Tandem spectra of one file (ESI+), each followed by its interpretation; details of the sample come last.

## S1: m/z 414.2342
86.0964 24 C5H12N+
158.1286 100 C7H16N3O+
172.1446 43 C8H18N3O+
178.0862 35 C10H12NO2+
186.1240 14 C8H16N3O2+
187.1075 32 C8H15N2O3+
201.1234 89 C9H17N2O3+
208.0604 38 C10H10NO4+
224.0914 81 C11H14NO4+
283.1398 14 C12H19N4O4+
Annotation: Best ion formula, uncertain: C18H32N5O6+. Eluted at 105 s.

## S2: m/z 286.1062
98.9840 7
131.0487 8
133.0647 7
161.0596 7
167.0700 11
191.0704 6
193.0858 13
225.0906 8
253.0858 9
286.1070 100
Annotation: Formula candidates: C16H16NO4+ (75% of fragment height). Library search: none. Eluted at 117 s.

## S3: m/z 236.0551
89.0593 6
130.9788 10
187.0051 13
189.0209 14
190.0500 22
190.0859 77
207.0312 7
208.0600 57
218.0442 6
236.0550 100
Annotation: C11H10NO5+; most likely C11H9NO5 as [M+H]+. No structure assigned. Eluted at 127 s.

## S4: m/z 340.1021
136.0616 44
234.0395 61 C11H8NO5+
248.0550 69 C12H10NO5+ (loss of C3H8O3)
258.0757 62 C14H12NO4+ (loss of CH6O4)
275.1387 44
286.0711 34 C15H12NO5+ (loss of 3 H2O)
294.0964 34 C14H16NO6+ (loss of CH2O2)
304.0810 56 C15H14NO6+ (loss of 2 H2O)
322.0912 100 C15H16NO7+ (loss of H2O)
340.1013 76 C15H18NO8+ precursor
Annotation: Tentatively O=C1NC2C(O)C(O)C(O)C(CO)C2c2cc3c(c(O)c21)OCO3 or a related isomer (C15H17NO8, [M+H]+). Eluted at 102 s.
Chance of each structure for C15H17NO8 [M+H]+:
- O=C1NC2C(O)C(O)C(O)C(CO)C2c2cc3c(c(O)c21)OCO3, p=0.10
- something else, p=0.90

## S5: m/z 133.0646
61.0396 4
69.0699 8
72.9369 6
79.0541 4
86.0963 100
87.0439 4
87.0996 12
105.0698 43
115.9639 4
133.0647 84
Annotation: Mass differences fit CO to 105.0698. Fragments with one fitting formula: 105.0698 C8H9+, 86.0963 C5H12N+, 69.0699 C5H9+. Often a marker: 86.0963 (leucine or isoleucine immonium); isomers are possible. No confident formula. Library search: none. Eluted at 95 s.

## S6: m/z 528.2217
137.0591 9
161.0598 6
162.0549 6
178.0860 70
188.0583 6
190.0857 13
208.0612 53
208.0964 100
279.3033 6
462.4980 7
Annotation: Formula candidates: C28H34NO9+ (83% of fragment height). If C28H34NO9+: assigned ions: 208.0964 C11H14NO3+, 208.0612 C10H10NO4+, 190.0857 C11H12NO2+, 178.0860 C10H12NO2+, 162.0549 C9H8NO2+, 161.0598 C10H9O2+, 137.0591 C8H9O2+. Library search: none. Eluted at 123 s.

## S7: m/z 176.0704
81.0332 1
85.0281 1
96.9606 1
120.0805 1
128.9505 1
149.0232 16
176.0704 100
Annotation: Best ion formula, uncertain: C10H10NO2+. Eluted at 114 s.

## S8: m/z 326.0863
98.9841 24
220.0600 24 C11H10NO4+
244.0605 30 C13H10NO4+ (loss of CH6O4)
248.0553 63 C12H10NO5+ (loss of C2H6O3)
262.0697 24 C13H12NO5+ (loss of CH2O2 + H2O)
272.0555 29 C14H10NO5+ (loss of 3 H2O)
280.0818 56 C13H14NO6+ (loss of CH2O2)
290.0655 33 C14H12NO6+ (loss of 2 H2O)
308.0763 100 C14H14NO7+ (loss of H2O)
326.0868 86 C14H16NO8+ precursor
Annotation: Tentatively Pancratistatin, O=C1NC2C(O)C(O)C(O)C(O)C2c2cc3c(c(O)c21)OCO3 or a related isomer (C14H15NO8, [M+H]+). Eluted at 111 s.
Chance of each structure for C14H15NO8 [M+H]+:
- Pancratistatin, O=C1NC2C(O)C(O)C(O)C(O)C2c2cc3c(c(O)c21)OCO3, p=0.25
- something else, p=0.75

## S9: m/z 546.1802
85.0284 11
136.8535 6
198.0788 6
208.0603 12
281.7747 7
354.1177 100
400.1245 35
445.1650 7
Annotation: Fragments with one fitting formula: 85.0284 C4H5O2+. No confident formula. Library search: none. Eluted at 116 s.

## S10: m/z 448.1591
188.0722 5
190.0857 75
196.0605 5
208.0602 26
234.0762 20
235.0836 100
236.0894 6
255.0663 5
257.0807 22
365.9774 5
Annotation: No confident formula. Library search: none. Eluted at 119 s.

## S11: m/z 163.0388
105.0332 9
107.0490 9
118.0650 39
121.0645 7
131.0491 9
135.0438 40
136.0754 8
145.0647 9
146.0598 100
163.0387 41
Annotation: Best ion formula, uncertain: C9H7O3+. Possibly formed in the source. Eluted at 90 s.

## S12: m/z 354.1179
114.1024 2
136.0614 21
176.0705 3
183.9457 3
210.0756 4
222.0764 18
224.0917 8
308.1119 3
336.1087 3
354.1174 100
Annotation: Mass differences fit CH2O2 to 308.1119, C5H8O4 to 222.0764. Fragments with one fitting formula: 114.1024 C5H12N3+. No confident formula. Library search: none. Eluted at 90 s.

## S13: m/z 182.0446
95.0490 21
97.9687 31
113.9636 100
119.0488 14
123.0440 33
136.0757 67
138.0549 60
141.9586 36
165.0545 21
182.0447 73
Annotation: Best ion formula, uncertain: C8H8NO4+. The call may need more than this one scan. Some main peaks are unassigned, so the spectrum may be mixed. Eluted at 109 s.

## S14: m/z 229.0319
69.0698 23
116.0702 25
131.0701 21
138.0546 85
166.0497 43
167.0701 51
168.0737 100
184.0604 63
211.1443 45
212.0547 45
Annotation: No confident formula. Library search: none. Eluted at 110 s.

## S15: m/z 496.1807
176.0706 33 C10H10NO2+
183.0651 11 C9H11O4+
188.0704 89 C11H10NO2+
190.0866 8 C11H12NO2+
206.0812 11 C11H12NO3+
208.0599 12 C10H10NO4+
222.0759 71 C11H12NO4+
224.0914 16 C11H14NO4+
234.0757 100 C12H12NO4+
252.0864 23 C12H14NO5+
Annotation: Best ion formula, uncertain: C23H30NO11+. Eluted at 103 s.

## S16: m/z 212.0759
73.0283 55 C3H5O2+
85.0284 41 C4H5O2+
89.0596 76 C4H9O2+
99.0075 100 C4H3O3+
131.0338 82 C5H7O4+ (loss of CH7NO3)
133.0857 42
137.0595 43
149.0597 43
165.0740 94
195.1226 47
Annotation: Composition C6H14NO7+; not identified further. This scan alone may not settle the call. Eluted at 107 s.
Chance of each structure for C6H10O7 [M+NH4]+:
- 2,3,4,5-tetrahydroxy-6-oxohexanoic acid, O=CC(O)C(O)C(O)C(O)C(=O)O, p=0.06
- Glucuronic acid, O=C(O)C1OC(O)C(O)C(O)C1O, p=0.05
- 5-Keto-D-gluconate, O=C(O)C(O)C(O)C(O)C(=O)CO, p=0.03
- something else, p=0.86

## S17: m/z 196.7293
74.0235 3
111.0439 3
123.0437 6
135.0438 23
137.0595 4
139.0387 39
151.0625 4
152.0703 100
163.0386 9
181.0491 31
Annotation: No confident formula. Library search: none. Eluted at 92 s.

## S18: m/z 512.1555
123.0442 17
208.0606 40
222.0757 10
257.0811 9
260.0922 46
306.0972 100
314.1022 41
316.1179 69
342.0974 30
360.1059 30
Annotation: Formula candidates: C26H26NO10+ (82% of fragment height). If C26H26NO10+: main product ions: 360.1059 C18H18NO7+, 342.0974 C18H16NO6+, 316.1179 C17H18NO5+, 314.1022 C17H16NO5+, 306.0972 C15H16NO6+, 260.0922 C14H14NO4+, 257.0811 C15H13O4+, 222.0757 C11H12NO4+, 208.0606 C10H10NO4+, 123.0442 C7H7O2+. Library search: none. Eluted at 113 s.

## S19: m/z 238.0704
152.0703 5 C8H10NO2+ (loss of C3H2O3)
164.0703 9 C9H10NO2+ (loss of C2H2O3)
174.0547 2 C10H8NO2+ (loss of CH2O2 + H2O)
175.0752 8
181.0493 3 C9H9O4+ (loss of C2H3NO)
192.0652 26 C10H10NO3+ (loss of CH2O2)
192.1015 16
194.1171 3
220.0601 43 C11H10NO4+ (loss of H2O)
238.0706 100 C11H12NO5+ precursor
Annotation: Best ion formula, uncertain: C11H12NO5+. Eluted at 99 s.

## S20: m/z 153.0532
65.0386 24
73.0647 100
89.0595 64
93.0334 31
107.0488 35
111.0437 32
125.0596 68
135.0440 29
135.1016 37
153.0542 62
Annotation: Mass differences fit C2H2O to 111.0437, CH2O2 to 107.0488. Fragments with one fitting formula: 125.0596 C7H9O2+, 93.0334 C6H5O+, 89.0595 C4H9O2+, 73.0647 C4H9O+, 65.0386 C5H5+. Often a marker: 89.0595 (polyethylene glycol unit); isomers are possible. No confident formula. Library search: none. Eluted at 109 s.

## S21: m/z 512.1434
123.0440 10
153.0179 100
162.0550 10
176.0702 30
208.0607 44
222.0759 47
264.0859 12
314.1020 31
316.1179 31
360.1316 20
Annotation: Fragments with one fitting formula: 123.0440 C7H7O2+. Formula candidates: C19H30NO13S+ (79% of fragment height). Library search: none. Eluted at 128 s.

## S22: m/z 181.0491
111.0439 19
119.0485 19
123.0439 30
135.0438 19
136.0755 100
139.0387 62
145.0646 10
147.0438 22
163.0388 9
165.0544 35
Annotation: Composition C9H9O4+; not identified further. Eluted at 100 s.

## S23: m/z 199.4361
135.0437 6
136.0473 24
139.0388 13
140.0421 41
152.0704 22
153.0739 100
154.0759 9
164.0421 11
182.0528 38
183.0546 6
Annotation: No confident formula. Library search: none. Eluted at 91 s.

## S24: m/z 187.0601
55.0544 6 C4H7+
97.0284 10 C5H5O2+ (loss of C3H6O3)
99.0438 4 C5H7O2+ (loss of C3H4O3)
100.9564 5
101.9644 13
119.9750 5
127.0388 100 C6H7O3+ (loss of C2H4O2)
141.0543 6 C7H9O3+ (loss of CH2O2)
142.0862 5
170.0446 4
Annotation: C8H11O5+; most likely C8H10O5 as [M+H]+. No structure assigned. Eluted at 115 s.

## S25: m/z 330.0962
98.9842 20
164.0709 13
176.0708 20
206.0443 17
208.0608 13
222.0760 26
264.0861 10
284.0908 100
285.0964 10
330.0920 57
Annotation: Likely metal adduct ion. Eluted at 103 s.

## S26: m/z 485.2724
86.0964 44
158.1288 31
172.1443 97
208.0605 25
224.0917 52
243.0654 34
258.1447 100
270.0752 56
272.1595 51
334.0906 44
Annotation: Fragments with one fitting formula: 172.1443 C8H18N3O+, 158.1288 C7H16N3O+, 86.0964 C5H12N+. Often a marker: 86.0964 (leucine or isoleucine immonium); isomers are possible. No confident formula. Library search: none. Eluted at 105 s.

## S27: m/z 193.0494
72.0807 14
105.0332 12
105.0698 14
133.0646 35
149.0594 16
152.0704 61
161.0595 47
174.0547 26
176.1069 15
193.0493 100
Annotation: Composition C10H9O4+; not identified further. Eluted at 118 s.

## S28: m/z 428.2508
86.0963 29 C5H12N+
98.9840 12
127.1229 10 C7H15N2+
155.1182 11 C8H15N2O+
172.1443 100 C8H18N3O+
200.1391 10 C9H18N3O2+
201.1233 88 C9H17N2O3+
206.0452 27
224.0939 8
297.1570 11
Annotation: Best ion formula, uncertain: C19H34N5O6+. Eluted at 128 s.

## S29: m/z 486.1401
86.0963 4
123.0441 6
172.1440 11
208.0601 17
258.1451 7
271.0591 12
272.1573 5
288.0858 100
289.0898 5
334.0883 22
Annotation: Fragments with one fitting formula: 172.1440 C8H18N3O+, 123.0441 C7H7O2+. No confident formula. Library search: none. Eluted at 121 s.

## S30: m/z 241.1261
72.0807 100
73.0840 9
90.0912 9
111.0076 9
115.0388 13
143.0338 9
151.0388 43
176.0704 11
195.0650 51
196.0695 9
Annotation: Fragments with one fitting formula: 90.0912 C4H12NO+, 72.0807 C4H10N+. No confident formula. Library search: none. Eluted at 107 s.

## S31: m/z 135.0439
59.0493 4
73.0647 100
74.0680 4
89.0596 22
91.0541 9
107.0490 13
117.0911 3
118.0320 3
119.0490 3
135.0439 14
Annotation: Composition C8H7O2+; not identified further. This ion alone may not settle the call. Some main peaks are unassigned, so the spectrum may be mixed. Eluted at 97 s.

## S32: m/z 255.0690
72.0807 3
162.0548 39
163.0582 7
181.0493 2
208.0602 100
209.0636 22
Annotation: Composition C11H12NO6+; not identified further. The selected precursor is its M+1 isotope peak. Eluted at 112 s.

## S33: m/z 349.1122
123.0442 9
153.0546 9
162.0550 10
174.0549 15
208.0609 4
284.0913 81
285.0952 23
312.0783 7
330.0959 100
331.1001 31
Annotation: Fragments with one fitting formula: 153.0546 C8H9O3+, 123.0442 C7H7O2+. No confident formula. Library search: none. Eluted at 112 s.

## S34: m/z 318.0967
123.0439 97 C7H7O2+
147.0438 41 C9H7O2+
162.0547 11 C9H8NO2+
239.0698 31 C15H11O3+ (loss of CH5NO3)
243.0647 19 C14H11O4+ (loss of C2H5NO2)
255.0647 55 C15H11O4+ (loss of CH5NO2)
257.0804 100 C15H13O4+ (loss of CH3NO2)
272.0912 80 C15H14NO4+ (loss of CH2O2)
283.0594 34 C16H11O5+ (loss of H2O + NH3)
318.0966 21 C16H16NO6+ precursor
Annotation: Tentatively O=C(O)C1Cc2cc(O)c(O)cc2C(c2ccc(O)c(O)c2)N1 or a related isomer (C16H15NO6, [M+H]+). Eluted at 125 s.
Chance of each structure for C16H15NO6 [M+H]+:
- O=C(O)C1Cc2cc(O)c(O)cc2C(c2ccc(O)c(O)c2)N1, p=0.26
- something else, p=0.74

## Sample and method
Organisms in the study include: Aspergillaceae sp., Meruliaceae sp.
Acquired on: Q Exactive Plus
Material: unwetted wood shavings
Extract: 50/50 methanol/water
Study: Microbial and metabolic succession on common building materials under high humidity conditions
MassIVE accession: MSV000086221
